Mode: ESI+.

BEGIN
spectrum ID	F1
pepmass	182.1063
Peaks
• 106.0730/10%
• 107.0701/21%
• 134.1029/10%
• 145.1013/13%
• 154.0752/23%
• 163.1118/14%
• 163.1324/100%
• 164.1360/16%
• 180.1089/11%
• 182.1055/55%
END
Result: Neutral losses: C2H4 to 154.0752. Fragments with one fitting formula: 145.1013 C11H13+. RT = 167 s

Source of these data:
Source: Cyanobacteria
Acquired on: maXis
Study design: A library of fractions from cyanobacterial collections was profiled by LC-MS/MS for natural product discovery on plates 32, 33 and 34. Runs are fractions of different collections plus solvent blanks; no experimental groups are compared.
Data set: Cyanobacteria Plate 32 33 34
Keywords: cyanobacterial extracts
